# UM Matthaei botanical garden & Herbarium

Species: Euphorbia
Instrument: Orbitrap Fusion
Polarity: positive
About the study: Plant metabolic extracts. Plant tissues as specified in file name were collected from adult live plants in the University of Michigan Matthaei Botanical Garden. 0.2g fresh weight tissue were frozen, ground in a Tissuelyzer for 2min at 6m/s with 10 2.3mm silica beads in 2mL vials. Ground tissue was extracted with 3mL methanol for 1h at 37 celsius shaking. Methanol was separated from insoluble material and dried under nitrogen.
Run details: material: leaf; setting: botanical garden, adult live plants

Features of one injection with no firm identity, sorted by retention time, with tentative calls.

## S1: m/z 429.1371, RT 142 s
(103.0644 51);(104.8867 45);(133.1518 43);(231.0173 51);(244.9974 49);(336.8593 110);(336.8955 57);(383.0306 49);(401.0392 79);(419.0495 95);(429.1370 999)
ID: Ion formula C17H26NaO11+; adduct and structure open. Another ion of the same compound would help confirm this.

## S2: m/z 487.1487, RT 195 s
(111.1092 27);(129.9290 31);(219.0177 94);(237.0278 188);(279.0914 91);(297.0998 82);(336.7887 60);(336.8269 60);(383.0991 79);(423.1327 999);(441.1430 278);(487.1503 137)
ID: Ion formula probably C25H24N2NaO7+. Another ion of the same compound would help confirm this.
Assigned peaks: 237.0278: C11H6N2NaO3+ | 279.0914: C20H11N2+ | 297.0998: C18H14N2NaO+ | 383.0991: C21H16N2NaO4+ | 423.1327: C24H20N2NaO4+ (loss of CH2O2 + H2O) | 441.1430: C24H22N2NaO5+ (loss of CH2O2) | 487.1503: C25H24N2NaO7+ precursor

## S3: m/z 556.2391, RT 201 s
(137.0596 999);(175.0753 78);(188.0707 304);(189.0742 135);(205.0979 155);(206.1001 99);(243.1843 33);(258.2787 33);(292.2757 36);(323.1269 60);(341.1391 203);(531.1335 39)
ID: Ion formula probably C26H38NO12+.
Assigned peaks: 137.0596: C8H9O2+ | 175.0753: C11H11O2+ | 188.0707: C11H10NO2+
